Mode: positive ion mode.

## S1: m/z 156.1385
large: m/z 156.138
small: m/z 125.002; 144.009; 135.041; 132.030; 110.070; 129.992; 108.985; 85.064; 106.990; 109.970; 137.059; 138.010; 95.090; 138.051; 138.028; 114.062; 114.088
Tentative composition C9H18NO+. Elutes at 0.8 min.

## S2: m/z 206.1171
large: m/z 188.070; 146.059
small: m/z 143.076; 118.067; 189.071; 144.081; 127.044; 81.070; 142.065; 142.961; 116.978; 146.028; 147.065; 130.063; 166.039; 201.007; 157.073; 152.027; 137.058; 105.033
Small ions: 144.081 C10H10N+, 81.070 C6H9+. Elutes at 1.0 min.

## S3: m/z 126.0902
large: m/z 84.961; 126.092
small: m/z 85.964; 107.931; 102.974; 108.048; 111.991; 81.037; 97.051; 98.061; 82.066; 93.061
Tentative composition C7H12NO+. Some main peaks are unassigned, so the spectrum may be mixed. Elutes at 2.1 min.

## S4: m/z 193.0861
large: m/z 133.066 [C9H9O+ (C2H4O2 lost)]
medium: m/z 146.059; 175.075 [C11H11O2+ (H2O lost)]; 193.083; 147.081 [C10H11O+ (CH2O2 lost)]
small: m/z 174.055; 107.048; 135.042; 128.049; 147.060; 99.042; 191.161; 131.050; 157.066; 89.062; 86.099; 188.007; 132.046; 145.066; 170.975
Ion C11H13O3+, likely [M+H]+ of C11H12O3; structure open. A better scan would help confirm this. Estimated probability 0.77. Elutes at 2.2 min.

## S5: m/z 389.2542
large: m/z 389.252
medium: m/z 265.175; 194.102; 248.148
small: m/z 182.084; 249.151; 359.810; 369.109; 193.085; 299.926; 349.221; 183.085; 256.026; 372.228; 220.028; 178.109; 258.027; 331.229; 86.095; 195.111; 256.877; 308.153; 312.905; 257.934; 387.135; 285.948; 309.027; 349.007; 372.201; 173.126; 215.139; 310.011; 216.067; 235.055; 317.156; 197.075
Neutral losses: NH3 to 372.228. Elutes at 2.3 min.

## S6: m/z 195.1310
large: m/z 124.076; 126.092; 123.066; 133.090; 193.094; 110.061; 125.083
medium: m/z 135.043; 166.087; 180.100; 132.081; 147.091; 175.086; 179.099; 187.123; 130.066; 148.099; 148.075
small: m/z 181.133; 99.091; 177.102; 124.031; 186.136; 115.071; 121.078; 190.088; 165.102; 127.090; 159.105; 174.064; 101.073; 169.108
No annotation. Elutes at 2.4 min.

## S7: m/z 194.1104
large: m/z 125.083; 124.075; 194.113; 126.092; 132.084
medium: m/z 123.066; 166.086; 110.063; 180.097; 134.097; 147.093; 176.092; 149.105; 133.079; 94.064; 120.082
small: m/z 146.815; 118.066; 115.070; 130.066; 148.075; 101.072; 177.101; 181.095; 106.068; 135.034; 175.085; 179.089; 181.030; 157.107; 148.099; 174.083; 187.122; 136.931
Unassigned. Elutes at 2.4 min.

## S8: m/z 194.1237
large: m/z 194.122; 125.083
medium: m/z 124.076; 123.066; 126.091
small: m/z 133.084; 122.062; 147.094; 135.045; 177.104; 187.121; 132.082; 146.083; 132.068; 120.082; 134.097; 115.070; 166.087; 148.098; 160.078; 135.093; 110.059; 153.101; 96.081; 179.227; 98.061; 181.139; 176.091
No annotation. Elutes at 2.4 min.

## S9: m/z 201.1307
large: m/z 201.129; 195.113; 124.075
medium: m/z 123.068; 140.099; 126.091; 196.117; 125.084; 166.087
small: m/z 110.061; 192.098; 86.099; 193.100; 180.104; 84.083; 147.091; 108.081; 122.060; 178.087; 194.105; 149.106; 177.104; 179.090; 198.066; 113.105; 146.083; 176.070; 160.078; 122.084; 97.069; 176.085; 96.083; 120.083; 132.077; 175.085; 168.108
No confident match or formula. Elutes at 2.5 min.

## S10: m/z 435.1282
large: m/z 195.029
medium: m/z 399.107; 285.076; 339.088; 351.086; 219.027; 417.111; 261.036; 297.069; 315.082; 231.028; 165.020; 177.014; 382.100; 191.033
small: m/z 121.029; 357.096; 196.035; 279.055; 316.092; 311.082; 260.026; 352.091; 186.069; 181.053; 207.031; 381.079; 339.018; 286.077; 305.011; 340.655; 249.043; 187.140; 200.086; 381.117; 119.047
[M+H]+ of C21H22O10; a weak lead is 8-C-Glucosylnaringenin, O=C1CC(c2ccc(O)cc2)Oc2c1c(O)cc(O)c2C1OC(CO)C(O)C(O)C1O or something close to it. Elutes at 2.5 min.

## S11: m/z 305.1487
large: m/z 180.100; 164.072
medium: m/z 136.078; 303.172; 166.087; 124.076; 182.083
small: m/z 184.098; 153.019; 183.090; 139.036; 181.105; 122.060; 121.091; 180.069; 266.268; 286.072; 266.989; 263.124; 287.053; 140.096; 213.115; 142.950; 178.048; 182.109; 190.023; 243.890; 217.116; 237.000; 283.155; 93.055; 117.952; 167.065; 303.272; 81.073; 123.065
The ion is C16H21N2O4+. A better scan would help confirm this. Elutes at 2.7 min.

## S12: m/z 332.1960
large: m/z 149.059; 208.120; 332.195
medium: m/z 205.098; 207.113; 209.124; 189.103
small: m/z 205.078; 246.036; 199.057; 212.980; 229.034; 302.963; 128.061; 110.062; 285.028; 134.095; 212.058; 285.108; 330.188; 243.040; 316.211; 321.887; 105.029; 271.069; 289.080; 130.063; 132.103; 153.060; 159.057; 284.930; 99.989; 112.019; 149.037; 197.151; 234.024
Not annotated. Elutes at 2.7 min.

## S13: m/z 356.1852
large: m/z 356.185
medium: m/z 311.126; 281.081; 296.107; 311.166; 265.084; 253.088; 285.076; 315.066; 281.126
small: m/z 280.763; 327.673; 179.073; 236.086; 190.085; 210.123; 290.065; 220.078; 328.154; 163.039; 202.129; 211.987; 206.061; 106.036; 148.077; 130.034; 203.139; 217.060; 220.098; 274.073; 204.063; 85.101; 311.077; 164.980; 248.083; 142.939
Tentative composition C21H26NO4+. Elutes at 2.8 min.

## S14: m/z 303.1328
large: m/z 180.102 [C10H14NO2+ (C6H5NO2 lost)]
medium: m/z 285.124 [C16H17N2O3+ (H2O lost)]; 243.111; 166.088; 245.128 [C14H17N2O2+ (C2H2O2 lost)]; 136.078; 181.106
small: m/z 124.076 [C7H10NO+ (C9H9NO3 lost)]; 244.134 [C15H18NO2+ (CHNO2 lost)]; 258.105; 284.126; 162.093; 163.107; 180.982; 287.099; 133.071; 224.079; 301.050; 263.075; 241.157; 301.120; 227.122; 252.066; 273.031; 152.105; 261.052; 201.070; 215.968; 274.100; 164.064; 206.066; 212.104; 170.078; 175.028; 191.065; 282.036
Tentative composition C16H19N2O4+. A better scan would help confirm this. Estimated probability 0.72. Elutes at 3.0 min.

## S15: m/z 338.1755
large: m/z 182.080 [C9H12NO3+ (C12H12 lost)]; 164.071 [C9H10NO2+ (C12H14O lost)]
medium: m/z 136.076 [C8H10NO+]
small: m/z 183.084; 124.077; 165.077; 285.116; 304.141
Tentative composition C21H24NO3+. Another ion of the same compound would help confirm this. Estimated probability 0.65. Elutes at 3.1 min.

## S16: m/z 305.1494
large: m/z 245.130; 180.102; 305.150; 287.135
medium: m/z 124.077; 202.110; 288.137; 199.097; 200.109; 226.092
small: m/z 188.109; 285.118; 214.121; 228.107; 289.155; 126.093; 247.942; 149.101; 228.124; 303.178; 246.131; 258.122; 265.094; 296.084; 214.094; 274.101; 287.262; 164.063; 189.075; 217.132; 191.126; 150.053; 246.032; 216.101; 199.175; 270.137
Tentative composition C16H21N2O4+. Elutes at 3.1 min.

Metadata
Sample origin: Homo sapiens
Acquired on: impact
Preparation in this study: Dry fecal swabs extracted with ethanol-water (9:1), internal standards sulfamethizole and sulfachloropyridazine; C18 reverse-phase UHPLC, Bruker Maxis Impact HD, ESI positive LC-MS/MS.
Material: feces
Clinical group: healthy
Method: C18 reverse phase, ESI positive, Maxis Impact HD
Extract: ethanol-water (9:1)
Time: day 6
Dataset: Malawi Legume Study
Repository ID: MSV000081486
